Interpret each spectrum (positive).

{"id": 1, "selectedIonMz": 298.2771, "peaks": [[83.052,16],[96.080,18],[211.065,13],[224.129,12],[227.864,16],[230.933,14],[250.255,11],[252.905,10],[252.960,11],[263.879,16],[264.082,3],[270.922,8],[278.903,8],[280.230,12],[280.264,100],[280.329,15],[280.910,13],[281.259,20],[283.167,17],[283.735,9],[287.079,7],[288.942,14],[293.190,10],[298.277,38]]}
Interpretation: Ion formula C18H36NO2+; adduct and structure open. A better scan would help confirm this. RT = 4.8 min

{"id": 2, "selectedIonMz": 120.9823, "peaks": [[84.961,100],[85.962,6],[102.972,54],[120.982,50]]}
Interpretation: Reads as inorganic or metal-containing ion. A better scan would help confirm this. RT = 5.0 min

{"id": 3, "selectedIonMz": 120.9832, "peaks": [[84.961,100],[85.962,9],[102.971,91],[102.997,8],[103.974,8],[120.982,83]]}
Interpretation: Reads as inorganic or metal-containing ion. A better scan would help confirm this. RT = 4.8 min

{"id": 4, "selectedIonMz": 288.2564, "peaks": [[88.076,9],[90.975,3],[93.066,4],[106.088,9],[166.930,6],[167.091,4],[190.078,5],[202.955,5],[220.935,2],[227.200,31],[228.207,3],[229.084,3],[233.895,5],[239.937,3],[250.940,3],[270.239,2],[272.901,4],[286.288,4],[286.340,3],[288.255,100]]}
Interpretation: [M+H]+ of C16H33NO3; a weak lead is Lauryl diethanolamide, CCCCCCCCCCCC(=O)N(CCO)CCO or something close to it. RT = 4.8 min.
Assigned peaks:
m/z 88.076 C4H10NO+
m/z 106.088 C4H12NO2+
m/z 227.200 C14H27O2+
m/z 288.255 C16H34NO3+ (precursor)
Ranked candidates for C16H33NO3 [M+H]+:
Lauryl diethanolamide, CCCCCCCCCCCC(=O)N(CCO)CCO (0.39)
other (0.61)

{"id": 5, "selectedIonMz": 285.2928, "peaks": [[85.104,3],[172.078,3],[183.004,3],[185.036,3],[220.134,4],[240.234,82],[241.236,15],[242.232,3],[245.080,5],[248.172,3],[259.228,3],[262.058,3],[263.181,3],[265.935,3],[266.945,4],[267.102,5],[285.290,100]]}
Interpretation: Tentative composition C17H37N2O+. A better scan would help confirm this. RT = 4.7 min.
Assigned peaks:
m/z 240.234 C15H30NO+
m/z 285.290 C17H37N2O+ (precursor)
Ranked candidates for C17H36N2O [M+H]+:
N-[3-(Dimethylamino)propyl]dodecanamide, CCCCCCCCCCCC(=O)NCCCN(C)C (0.08)
N-[2-(dimethylamino)ethyl]tridecanamide, CCCCCCCCCCCCC(=O)NCCN(C)C (0.03)
other (0.89)

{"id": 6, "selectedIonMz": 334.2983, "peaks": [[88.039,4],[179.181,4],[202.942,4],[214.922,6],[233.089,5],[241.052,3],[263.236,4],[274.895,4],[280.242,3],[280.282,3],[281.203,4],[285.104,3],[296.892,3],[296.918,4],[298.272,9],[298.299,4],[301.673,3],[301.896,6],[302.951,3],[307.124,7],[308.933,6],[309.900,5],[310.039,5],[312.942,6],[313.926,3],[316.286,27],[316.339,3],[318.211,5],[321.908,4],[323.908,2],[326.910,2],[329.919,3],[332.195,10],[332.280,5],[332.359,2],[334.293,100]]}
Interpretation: Tentative composition C18H40NO4+. A better scan would help confirm this. RT = 4.8 min

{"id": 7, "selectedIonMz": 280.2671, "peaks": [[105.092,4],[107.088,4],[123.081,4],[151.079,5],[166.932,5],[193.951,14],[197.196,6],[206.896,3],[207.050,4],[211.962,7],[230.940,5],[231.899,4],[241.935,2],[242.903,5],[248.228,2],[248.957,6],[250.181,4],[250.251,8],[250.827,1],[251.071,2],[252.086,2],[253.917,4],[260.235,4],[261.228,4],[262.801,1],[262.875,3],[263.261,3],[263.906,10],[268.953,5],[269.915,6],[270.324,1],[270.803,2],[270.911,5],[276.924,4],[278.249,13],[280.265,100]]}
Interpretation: Tentative composition C18H34NO+. A better scan would help confirm this. RT = 4.8 min

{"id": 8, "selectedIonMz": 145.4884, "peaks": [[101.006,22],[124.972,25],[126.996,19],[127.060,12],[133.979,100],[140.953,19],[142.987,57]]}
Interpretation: Reads as inorganic or metal-containing ion. RT = 4.7 min

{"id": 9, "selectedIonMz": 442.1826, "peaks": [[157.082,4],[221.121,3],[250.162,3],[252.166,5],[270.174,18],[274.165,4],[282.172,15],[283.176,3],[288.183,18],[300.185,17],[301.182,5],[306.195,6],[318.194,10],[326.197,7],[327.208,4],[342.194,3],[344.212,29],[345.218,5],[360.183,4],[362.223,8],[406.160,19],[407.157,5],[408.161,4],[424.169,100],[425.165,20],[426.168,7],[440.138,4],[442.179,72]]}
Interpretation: Precursor loses H2O to 424.169, 2 H2O to 406.160. Ranked ion formulas (unconfirmed): C20H32N3O4S2+ (score 0.10, explains 84%). RT = 4.9 min

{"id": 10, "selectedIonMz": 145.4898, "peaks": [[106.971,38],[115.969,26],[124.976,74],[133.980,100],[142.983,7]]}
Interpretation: Reads as inorganic or metal-containing ion. A better scan would help confirm this. RT = 4.9 min

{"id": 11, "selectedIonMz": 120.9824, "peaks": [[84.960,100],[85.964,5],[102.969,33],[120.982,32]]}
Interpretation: Reads as inorganic or metal-containing ion. A better scan would help confirm this. RT = 4.7 min

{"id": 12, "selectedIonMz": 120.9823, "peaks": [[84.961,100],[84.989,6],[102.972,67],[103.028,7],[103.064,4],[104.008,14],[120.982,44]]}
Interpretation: Reads as inorganic or metal-containing ion. A better scan would help confirm this. RT = 4.7 min

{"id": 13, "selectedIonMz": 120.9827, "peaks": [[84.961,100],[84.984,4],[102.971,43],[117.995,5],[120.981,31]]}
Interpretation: Reads as inorganic or metal-containing ion. A better scan would help confirm this. RT = 5.2 min

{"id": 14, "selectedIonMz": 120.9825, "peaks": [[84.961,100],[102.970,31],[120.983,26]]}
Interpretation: Reads as inorganic or metal-containing ion. A better scan would help confirm this. RT = 5.1 min

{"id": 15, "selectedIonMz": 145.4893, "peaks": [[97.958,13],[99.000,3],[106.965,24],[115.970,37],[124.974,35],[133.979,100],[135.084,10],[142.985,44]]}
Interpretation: Reads as inorganic or metal-containing ion. RT = 4.9 min

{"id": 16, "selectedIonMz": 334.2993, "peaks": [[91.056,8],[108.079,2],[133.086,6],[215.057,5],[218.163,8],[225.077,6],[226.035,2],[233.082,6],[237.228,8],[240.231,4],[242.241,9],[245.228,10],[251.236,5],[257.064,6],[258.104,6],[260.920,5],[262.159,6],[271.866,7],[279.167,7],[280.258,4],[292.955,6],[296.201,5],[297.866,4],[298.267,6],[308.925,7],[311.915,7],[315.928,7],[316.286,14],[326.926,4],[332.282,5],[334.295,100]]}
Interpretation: Tentative composition C18H40NO4+. A better scan would help confirm this. RT = 4.8 min

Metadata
Organism or sample type: Homo sapiens
Mass spectrometer: maXis
This injection: method: C18 reverse phase, ESI positive, maXis; extract: ethanol-water 1:1; clinical group: healthy; material: facial skin swab
Title: Shiseido skin samples
